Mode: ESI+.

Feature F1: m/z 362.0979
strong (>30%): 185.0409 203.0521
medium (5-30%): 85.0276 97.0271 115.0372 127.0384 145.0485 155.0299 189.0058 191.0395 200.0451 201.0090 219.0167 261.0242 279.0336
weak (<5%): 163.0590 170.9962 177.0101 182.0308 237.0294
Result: Losses from the precursor: C6H10O5 to 200.0451. Small ions: 85.0276 C4H5O2+. tR 18 s.

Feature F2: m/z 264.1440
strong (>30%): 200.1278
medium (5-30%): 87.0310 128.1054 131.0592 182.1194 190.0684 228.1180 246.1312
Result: Ion formula probably C11H22NO6+. The call may need more than this one scan. tR 24 s.
Assigned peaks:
  200.1278: C10H18NO3+

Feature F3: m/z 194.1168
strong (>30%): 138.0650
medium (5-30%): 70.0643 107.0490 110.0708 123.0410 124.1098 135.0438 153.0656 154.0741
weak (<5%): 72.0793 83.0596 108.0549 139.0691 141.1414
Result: Losses from the precursor: C3H9N to 135.0438. Small ions: 138.0650 C6H8N3O+, 107.0490 C7H7O+, 70.0643 C4H8N+. tR 98 s.

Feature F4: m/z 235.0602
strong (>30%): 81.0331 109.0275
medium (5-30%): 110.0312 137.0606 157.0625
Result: [M+H]+ of C12H10O5, probably Cirsiumaldehyde, O=Cc1ccc(COCc2ccc(C=O)o2)o1. tR 230 s.
Structure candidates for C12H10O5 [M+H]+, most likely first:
  0.77 Cirsiumaldehyde, O=Cc1ccc(COCc2ccc(C=O)o2)o1
  0.23 none of these
Assigned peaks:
  109.0275: C6H5O2+ from *Cc1ccc(C=O)o1
  81.0331: C5H5O+

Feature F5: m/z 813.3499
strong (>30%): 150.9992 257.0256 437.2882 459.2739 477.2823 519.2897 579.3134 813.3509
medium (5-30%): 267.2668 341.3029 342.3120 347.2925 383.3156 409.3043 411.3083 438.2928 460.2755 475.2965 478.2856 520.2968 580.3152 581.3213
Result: Tentatively CCCCCCCCCCCCCCCCCC(=O)OCC(COC(=O)C(OC(C)=O)C(OC(C)=O)C(=O)O)OC(=O)C(OC(C)=O)C(OC(C)=O)C(=O)O or a related isomer (C37H58O18, [M+Na]+). tR 531 s.
Structure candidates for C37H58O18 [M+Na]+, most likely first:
  0.56 CCCCCCCCCCCCCCCCCC(=O)OCC(COC(=O)C(OC(C)=O)C(OC(C)=O)C(=O)O)OC(=O)C(OC(C)=O)C(OC(C)=O)C(=O)O
  0.44 none of these
Assigned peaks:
  813.3509: precursor
  520.2968: C27H45NaO8+•
  519.2897: C27H44NaO8+
  459.2739: C27H39O6+
  437.2882: C25H41O6+
  409.3043: C26H42NaO2+
  383.3156: C23H43O4+
  341.3029: C21H41O3+
  267.2668: C18H35O+
  257.0256: C8H10NaO8+
  150.9992: C5H4NaO4+

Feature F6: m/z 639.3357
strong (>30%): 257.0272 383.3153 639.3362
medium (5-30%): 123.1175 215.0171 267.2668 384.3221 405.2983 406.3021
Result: Tentatively CCCCCCCCCCCCCCCCCC(=O)OCC(COC(=O)C(OC(C)=O)C(OC(C)=O)C(=O)O)OC(C)=O or a related isomer (C31H52O12, [M+Na]+). tR 567 s.
Structure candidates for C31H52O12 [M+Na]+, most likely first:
  0.63 CCCCCCCCCCCCCCCCCC(=O)OCC(COC(=O)C(OC(C)=O)C(OC(C)=O)C(=O)O)OC(C)=O
  0.03 CCCCCCCCCCCCCCCCCC(=O)OCC(COC(C)=O)OC(=O)C(OC(C)=O)C(OC(C)=O)C(=O)O (in silico)
  0.34 none of these
Assigned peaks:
  639.3362: precursor
  405.2983: C25H41O4+
  383.3153: C23H43O4+
  267.2668: C18H35O+
  215.0171: C8H7O7+

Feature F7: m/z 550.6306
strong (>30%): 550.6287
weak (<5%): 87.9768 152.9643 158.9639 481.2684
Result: Reads as inorganic or metal-containing ion. tR 783 s.

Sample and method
Sample origin: Coffea arabica
Mass spectrometer: maXis
Study design: Coffee products (ground, whole-bean and brewed) were profiled by untargeted LC-MS/MS as part of a food metabolomics class project. The design compares solid coffee extracts with brewed liquid coffee extracts across commercial products.
Extract: ethanol-water (19:1)
Material: solid coffee (ground or whole beans)
Method: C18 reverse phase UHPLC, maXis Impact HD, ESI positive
Dataset: Sytem wide MS class 2018 Food group 3 coffee
